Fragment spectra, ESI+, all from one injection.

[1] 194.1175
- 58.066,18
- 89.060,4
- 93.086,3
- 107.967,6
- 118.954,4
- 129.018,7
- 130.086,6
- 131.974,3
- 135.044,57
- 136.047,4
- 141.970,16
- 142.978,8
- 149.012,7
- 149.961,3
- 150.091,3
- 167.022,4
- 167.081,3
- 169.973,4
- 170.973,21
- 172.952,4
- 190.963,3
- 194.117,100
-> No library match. No formula scored well. Fragments with one fitting formula: 89.060 C4H9O2+, 58.066 C3H8N+. Elutes at 4.1 min.

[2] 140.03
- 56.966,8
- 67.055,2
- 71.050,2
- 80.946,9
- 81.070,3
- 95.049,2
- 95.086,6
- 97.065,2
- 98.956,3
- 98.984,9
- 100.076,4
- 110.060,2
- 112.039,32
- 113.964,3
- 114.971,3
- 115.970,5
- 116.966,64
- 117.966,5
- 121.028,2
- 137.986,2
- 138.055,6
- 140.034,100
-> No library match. No formula scored well. Elutes at 4.1 min.

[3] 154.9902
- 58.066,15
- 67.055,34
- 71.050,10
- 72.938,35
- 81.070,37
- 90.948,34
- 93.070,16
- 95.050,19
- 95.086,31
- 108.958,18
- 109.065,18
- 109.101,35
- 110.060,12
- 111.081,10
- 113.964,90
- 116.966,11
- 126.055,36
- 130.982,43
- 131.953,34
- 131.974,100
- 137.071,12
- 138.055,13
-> Reads as iron adduct ion (FeC4H7N2O+). Elutes at 4.1 min.

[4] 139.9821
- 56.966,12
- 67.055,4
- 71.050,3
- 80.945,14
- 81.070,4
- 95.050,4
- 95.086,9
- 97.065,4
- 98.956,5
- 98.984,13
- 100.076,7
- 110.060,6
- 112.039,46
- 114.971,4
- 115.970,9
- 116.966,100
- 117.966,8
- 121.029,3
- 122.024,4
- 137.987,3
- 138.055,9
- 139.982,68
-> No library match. No formula scored well. Elutes at 4.1 min.

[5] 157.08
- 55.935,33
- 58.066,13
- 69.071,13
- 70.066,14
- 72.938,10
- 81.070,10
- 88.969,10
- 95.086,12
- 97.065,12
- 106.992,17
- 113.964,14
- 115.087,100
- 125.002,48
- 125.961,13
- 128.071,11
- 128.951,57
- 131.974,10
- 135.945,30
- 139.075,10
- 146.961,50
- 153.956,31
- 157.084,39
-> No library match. No formula scored well. Fragments with one fitting formula: 95.086 C7H11+, 81.070 C6H9+, 70.066 C4H8N+, 69.071 C5H9+, 58.066 C3H8N+. Elutes at 4.1 min.

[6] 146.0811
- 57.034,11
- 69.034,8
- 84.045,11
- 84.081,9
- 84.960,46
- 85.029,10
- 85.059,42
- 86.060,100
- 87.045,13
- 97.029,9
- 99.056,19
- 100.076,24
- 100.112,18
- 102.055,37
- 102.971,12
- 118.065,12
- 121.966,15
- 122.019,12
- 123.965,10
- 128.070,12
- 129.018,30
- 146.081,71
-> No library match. No formula scored well. Fragments with one fitting formula: 128.070 C6H10NO2+, 102.055 C4H8NO2+, 100.076 C5H10NO+, 99.056 C4H7N2O+, 87.045 C4H7O2+, 86.060 C4H8NO+, 85.029 C4H5O2+, 84.081 C5H10N+, 84.045 C4H6NO+, 69.034 C4H5O+. Elutes at 4.1 min.

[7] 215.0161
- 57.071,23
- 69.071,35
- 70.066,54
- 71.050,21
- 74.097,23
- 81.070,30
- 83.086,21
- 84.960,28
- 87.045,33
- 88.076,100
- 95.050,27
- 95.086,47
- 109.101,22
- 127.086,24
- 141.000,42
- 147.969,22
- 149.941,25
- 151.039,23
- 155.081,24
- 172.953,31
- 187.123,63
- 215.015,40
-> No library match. No formula scored well. Fragments with one fitting formula: 87.045 C4H7O2+. Elutes at 4.1 min.

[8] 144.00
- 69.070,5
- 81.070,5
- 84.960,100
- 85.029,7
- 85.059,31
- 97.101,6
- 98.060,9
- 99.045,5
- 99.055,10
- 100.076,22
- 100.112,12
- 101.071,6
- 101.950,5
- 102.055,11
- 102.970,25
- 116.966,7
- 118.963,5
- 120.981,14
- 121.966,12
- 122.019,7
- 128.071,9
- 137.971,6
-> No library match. No formula scored well. Elutes at 4.1 min.

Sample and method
Organism or sample type: Nostoc punctiforme
Acquired on: Q Exactive
Preparation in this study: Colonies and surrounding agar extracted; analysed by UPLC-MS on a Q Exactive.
Extract: colony and surrounding agar
Genotype: pks2 knockout
Strain: ATCC 29133 (PCC 73102)
Medium: BG11 agar (with nitrogen)
Dataset: Nostoc punctiforme ATCC 29133
